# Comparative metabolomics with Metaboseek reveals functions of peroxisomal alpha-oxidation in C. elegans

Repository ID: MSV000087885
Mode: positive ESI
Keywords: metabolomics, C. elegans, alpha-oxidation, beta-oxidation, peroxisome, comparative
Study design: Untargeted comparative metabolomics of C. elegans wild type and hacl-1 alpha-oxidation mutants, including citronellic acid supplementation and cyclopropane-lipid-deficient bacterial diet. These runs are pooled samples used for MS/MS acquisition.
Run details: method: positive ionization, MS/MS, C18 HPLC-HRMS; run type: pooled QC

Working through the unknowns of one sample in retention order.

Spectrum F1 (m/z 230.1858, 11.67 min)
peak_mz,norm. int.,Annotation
50.9586,58,
93.9907,82,
100.0756,999,C5H10NO+ (loss of C6H14N2O)
114.0913,123,C6H12NO+ (loss of C5H12N2O)
123.9048,75,
152.1634,58,
155.0702,78,
211.0694,66,
212.1064,84,
230.1861,601,precursor
Call: Best ion formula, uncertain: C11H24N3O2+.

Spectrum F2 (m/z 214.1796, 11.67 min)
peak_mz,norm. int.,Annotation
57.0704,26,
62.0605,999,C2H8NO+ (loss of C10H16O)
68.9222,26,
69.0702,114,C5H9+ (loss of C7H15NO2)
95.0853,34,
97.0646,45,C6H9O+ (loss of C6H15NO)
107.0857,32,
121.1472,25,
123.9312,26,
123.9380,26,
135.1165,64,C10H15+ (loss of C2H9NO2)
141.0001,62,
158.0266,36,
179.0905,32,
179.1352,49,
179.1442,47,
179.8530,29,
196.1691,29,
197.1531,48,C12H21O2+ (loss of NH3)
214.1797,165,precursor
Call: The ion is C12H24NO2+. Likely class: Organonitrogen compounds.

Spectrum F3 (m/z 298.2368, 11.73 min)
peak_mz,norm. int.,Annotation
62.0605,999,C2H8NO+
81.0700,65,C6H9+
83.0857,30,
93.0699,23,
95.0855,64,C7H11+
109.1011,39,
111.0803,24,
119.0853,25,
121.1009,36,
135.1166,31,
145.1010,42,C11H13+ (loss of C6H19NO3)
161.1321,75,C12H17+ (loss of C5H15NO3)
201.1635,77,C15H21+ (loss of C2H11NO3)
219.1740,26,
237.1842,46,C15H25O2+ (loss of C2H7NO)
280.2265,560,C17H30NO2+ (loss of H2O)
281.2103,39,
298.2370,207,precursor
Call: Tentatively the lipid NAE 15:2;O (C17H31NO3, [M+H]+).

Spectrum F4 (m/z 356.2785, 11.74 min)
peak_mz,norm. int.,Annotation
62.0605,999,C2H8NO+
81.0702,70,C6H9+
85.1013,71,C6H13+
91.0544,57,C7H7+
93.0699,60,C7H9+
113.0957,65,C7H13O+
121.1009,45,C9H13+
124.0214,47,
147.1168,73,C11H15+
169.2026,47,
175.1478,56,C13H19+ (loss of C7H19NO4)
179.1443,54,
179.1531,67,
179.1629,49,
217.1947,62,
226.1801,52,C13H24NO2+ (loss of C7H14O2)
241.1941,56,C18H25+ (loss of C2H13NO4)
259.2047,79,C18H27O+ (loss of C2H11NO3)
304.0430,54,
320.2578,305,C20H34NO2+ (loss of 2 H2O)
338.2680,262,C20H36NO3+ (loss of H2O)
356.2785,110,precursor
Call: Likely formula C20H37NO4 ([M+H]+, ion C20H38NO4+).

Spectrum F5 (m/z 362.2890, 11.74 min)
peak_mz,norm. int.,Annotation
57.0704,84,C4H9+
62.0605,999,C2H8NO+
82.0344,66,
97.1011,64,C7H13+
124.0041,78,
127.1116,71,C8H15O+
135.0824,59,
179.0690,59,
179.1075,63,
179.1608,112,
184.8090,59,
224.9384,178,
228.8396,55,
294.2417,369,C18H32NO2+ (loss of CH8O3)
304.0426,94,
312.2524,709,C18H34NO3+ (loss of CH6O2)
330.2643,75,
362.2894,121,precursor
Call: Best ion formula, uncertain: C19H40NO5+.

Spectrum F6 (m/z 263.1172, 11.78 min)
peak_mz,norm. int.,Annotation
146.0597,999,C9H8NO+ (loss of C8H7N)
179.1138,53,
179.1406,92,
179.1550,100,
179.1635,104,
179.1741,58,
235.1221,90,C16H15N2+ (loss of CO)
Call: Likely formula C17H14N2O ([M+H]+, ion C17H15N2O+).

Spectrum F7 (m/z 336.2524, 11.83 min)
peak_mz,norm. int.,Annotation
62.0605,999,C2H8NO+
67.0547,82,C5H7+
81.0701,55,C6H9+
93.0700,52,C7H9+
105.0699,52,C8H9+
131.0853,55,C10H11+
135.0942,56,
142.0860,60,C7H12NO2+ (loss of C13H22O)
179.1137,57,
179.1516,52,
179.1606,53,
196.1332,75,C11H18NO2+ (loss of C9H16O)
212.1278,50,C11H18NO3+ (loss of C9H16)
215.1794,131,C16H23+ (loss of C4H11NO3)
225.1816,104,
229.1952,54,C17H25+ (loss of C3H9NO3)
239.1787,72,C18H23+ (loss of C2H11NO3)
257.1898,107,C18H25O+ (loss of C2H9NO2)
275.2001,93,C18H27O2+ (loss of C2H7NO)
304.0410,62,
318.2421,406,C20H32NO2+ (loss of H2O)
336.2530,254,precursor
Call: Tentatively the lipid NAE 18:4;O (C20H33NO3, [M+H]+).

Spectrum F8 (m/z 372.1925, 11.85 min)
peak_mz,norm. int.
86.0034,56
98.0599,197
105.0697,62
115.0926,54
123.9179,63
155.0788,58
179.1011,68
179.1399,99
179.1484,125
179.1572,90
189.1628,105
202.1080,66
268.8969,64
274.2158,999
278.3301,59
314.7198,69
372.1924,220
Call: Precursor loses H3PO4 to 274.2158. Fragments with one fitting formula: 105.0697 C8H9+, 98.0599 C5H8NO+. No formula scored well. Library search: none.

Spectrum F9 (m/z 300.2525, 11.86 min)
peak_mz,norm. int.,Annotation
62.0605,999,C2H8NO+
67.0546,26,
81.0701,43,C6H9+
95.0855,28,
109.1009,24,
121.1008,21,
137.1323,21,
179.1409,22,
179.1506,24,
203.1789,21,
224.8493,26,
264.2317,25,
282.2421,394,C17H32NO2+ (loss of H2O)
300.2525,102,precursor
Call: Tentatively the lipid NAE 15:1;O (C17H33NO3, [M+H]+).

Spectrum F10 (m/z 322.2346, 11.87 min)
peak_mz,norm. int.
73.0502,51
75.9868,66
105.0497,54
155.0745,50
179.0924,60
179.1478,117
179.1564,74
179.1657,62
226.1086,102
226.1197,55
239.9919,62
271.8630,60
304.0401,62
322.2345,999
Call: The ion is C17H33NNaO3+. This ion alone may not settle the call.

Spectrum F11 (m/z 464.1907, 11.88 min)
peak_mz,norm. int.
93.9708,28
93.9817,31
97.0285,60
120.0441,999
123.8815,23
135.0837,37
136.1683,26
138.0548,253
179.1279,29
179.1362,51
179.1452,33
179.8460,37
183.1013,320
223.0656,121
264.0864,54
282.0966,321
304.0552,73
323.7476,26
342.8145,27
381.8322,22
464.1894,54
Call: Formula candidates: C23H30NO9+, score 0.65. Assuming C23H30NO9+: main product ions: 282.0966 C13H16NO6+, 264.0864 C13H14NO5+, 183.1013 C10H15O3+, 97.0285 C5H5O2+. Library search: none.

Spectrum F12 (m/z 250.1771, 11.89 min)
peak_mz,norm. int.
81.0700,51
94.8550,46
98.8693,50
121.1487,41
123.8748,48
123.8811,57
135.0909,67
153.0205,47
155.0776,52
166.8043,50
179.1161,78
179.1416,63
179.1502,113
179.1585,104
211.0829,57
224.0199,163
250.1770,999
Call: The ion is C13H25NNaO2+. This ion alone may not settle the call.

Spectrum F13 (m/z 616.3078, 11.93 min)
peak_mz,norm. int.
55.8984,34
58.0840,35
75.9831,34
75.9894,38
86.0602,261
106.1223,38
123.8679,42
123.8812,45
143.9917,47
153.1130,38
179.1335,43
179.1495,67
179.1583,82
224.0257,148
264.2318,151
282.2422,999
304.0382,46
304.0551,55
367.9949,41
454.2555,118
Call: Precursor loses C6H10O5 to 454.2555. Fragments with one fitting formula: 86.0602 C4H8NO+. No formula scored well. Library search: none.

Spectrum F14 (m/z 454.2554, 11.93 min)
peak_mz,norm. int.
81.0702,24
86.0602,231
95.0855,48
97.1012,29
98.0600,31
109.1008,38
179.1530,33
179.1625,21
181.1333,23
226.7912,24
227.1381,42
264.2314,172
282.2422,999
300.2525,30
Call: Fragments with one fitting formula: 86.0602 C4H8NO+. No formula scored well. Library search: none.

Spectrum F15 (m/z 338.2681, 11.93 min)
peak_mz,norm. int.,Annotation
62.0605,999,C2H8NO+
67.0546,86,C5H7+
81.0701,94,C6H9+
88.0395,45,C3H6NO2+
109.1009,43,C8H13+
161.1323,40,
179.1337,55,
179.1467,47,
179.1567,55,
179.1661,60,
196.1326,116,C11H18NO2+ (loss of C9H18O)
198.1485,58,C11H20NO2+ (loss of C9H16O)
204.0213,46,
214.1432,278,C11H20NO3+ (loss of C9H16)
217.1947,41,C16H25+ (loss of C4H11NO3)
224.8288,79,
224.8394,74,
259.2049,44,C18H27O+ (loss of C2H9NO2)
303.9427,41,
304.0494,76,
320.2579,404,C20H34NO2+ (loss of H2O)
338.2682,321,precursor
Call: Tentatively the lipid NAE 18:3;O (C20H35NO3, [M+H]+).

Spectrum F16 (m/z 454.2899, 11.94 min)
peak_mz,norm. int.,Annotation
81.0701,31,
83.0857,24,
86.0602,195,C4H8NO+
95.0855,54,C7H11+
97.1010,35,
109.1010,43,C8H13+
123.1165,24,
227.1391,58,C11H19N2O3+
228.1591,28,
264.2319,165,C17H30NO+ (loss of C6H10N2O5)
282.2422,999,C17H32NO2+ (loss of C6H8N2O4)
300.2529,26,
Call: Best ion formula, uncertain: C23H40N3O6+.

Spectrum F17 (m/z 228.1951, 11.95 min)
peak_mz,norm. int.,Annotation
55.0548,88,C4H7+ (loss of C9H19NO2)
58.0656,77,C3H8N+ (loss of C10H18O2)
67.0546,131,C5H7+ (loss of C8H19NO2)
68.0499,200,C4H6N+ (loss of C9H20O2)
69.0532,92,
69.0703,116,C5H9+ (loss of C8H17NO2)
71.0859,147,C5H11+ (loss of C8H15NO2)
74.0239,199,C2H4NO2+ (loss of C11H22)
81.0701,999,C6H9+ (loss of C7H17NO2)
83.0857,190,C6H11+ (loss of C7H15NO2)
84.0810,73,C5H10N+ (loss of C8H16O2)
86.0966,91,C5H12N+ (loss of C8H14O2)
95.0855,396,C7H11+ (loss of C6H15NO2)
97.1012,116,C7H13+ (loss of C6H13NO2)
99.0804,254,C6H11O+ (loss of C7H15NO)
109.1010,213,C8H13+ (loss of C5H13NO2)
113.0707,137,
114.0741,133,
130.0860,710,C6H12NO2+ (loss of C7H14)
154.1416,78,
175.1477,198,C13H19+ (loss of 2 H2O + NH3)
182.1368,524,
Call: Likely formula C13H25NO2 ([M+H]+, ion C13H26NO2+).

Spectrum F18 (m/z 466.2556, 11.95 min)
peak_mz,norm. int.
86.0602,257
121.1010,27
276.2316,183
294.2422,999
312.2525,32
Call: Fragments with one fitting formula: 86.0602 C4H8NO+. Formula candidates: C21H41NO8P+, score 0.39. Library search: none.

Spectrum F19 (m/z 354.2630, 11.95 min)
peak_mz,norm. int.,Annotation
62.0605,999,C2H8NO+
79.0546,46,C6H7+
81.0702,78,C6H9+
86.0601,46,C4H8NO+
88.0396,50,C3H6NO2+
93.0701,38,
95.0857,58,C7H11+
103.0753,53,C5H11O2+
107.0853,53,C8H11+
109.1011,52,C8H13+
119.0854,46,C9H11+
121.1012,77,C9H13+
133.1012,67,C10H13+
135.1168,45,C10H15+
196.1330,110,C11H18NO2+ (loss of C9H18O2)
199.1476,38,
214.1434,121,C11H20NO3+ (loss of C9H16O)
215.1796,41,
275.2002,45,C18H27O2+ (loss of C2H9NO2)
318.2424,363,C20H32NO2+ (loss of 2 H2O)
336.2526,510,C20H34NO3+ (loss of H2O)
354.2632,311,precursor
Call: Likely formula C20H35NO4 ([M+H]+, ion C20H36NO4+).

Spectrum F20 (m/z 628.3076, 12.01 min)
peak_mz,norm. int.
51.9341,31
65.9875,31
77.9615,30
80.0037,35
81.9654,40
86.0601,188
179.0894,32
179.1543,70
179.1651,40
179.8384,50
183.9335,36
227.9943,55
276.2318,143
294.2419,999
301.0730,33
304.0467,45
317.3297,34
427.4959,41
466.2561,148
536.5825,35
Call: Precursor loses C6H10O5 to 466.2561. Fragments with one fitting formula: 86.0601 C4H8NO+. No formula scored well. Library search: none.

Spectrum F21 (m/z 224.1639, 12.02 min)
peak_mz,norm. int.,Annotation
57.0703,44,C4H9+ (loss of C9H13NO2)
67.0546,303,C5H7+ (loss of C8H15NO2)
69.0702,93,C5H9+ (loss of C8H13NO2)
71.0494,88,C4H7O+ (loss of C9H15NO)
84.0809,138,C5H10N+ (loss of C8H12O2)
85.0649,171,C5H9O+ (loss of C8H13NO)
95.0491,430,C6H7O+ (loss of C7H15NO)
95.0855,524,C7H11+ (loss of C6H11NO2)
112.1118,56,C7H14N+ (loss of C6H8O2)
113.0594,999,C6H9O2+ (loss of C7H13N)
113.0959,26,
135.0894,23,
168.1017,24,
180.1743,103,C12H22N+ (loss of CO2)
224.1642,112,precursor
Call: Best ion formula, uncertain: C13H22NO2+.

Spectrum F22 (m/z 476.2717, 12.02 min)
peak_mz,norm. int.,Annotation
52.9178,32,
52.9194,12,
58.0656,6,
101.0867,6,
101.0901,6,
119.0643,11,
119.0695,9,
130.0859,10,
136.0367,214,C5H7NNaO2+
224.0791,11,
235.1047,248,C10H16N2NaO3+
249.1214,6,
250.1409,5,
264.1565,73,C13H23NNaO3+
282.1673,10,C13H25NNaO4+ (loss of C10H14N2O2)
304.0500,10,
359.1937,9,
377.2036,87,C18H30N2NaO5+ (loss of C5H9NO)
476.2718,999,precursor
Call: Likely formula C23H39N3O6 ([M+Na]+, ion C23H39N3NaO6+).
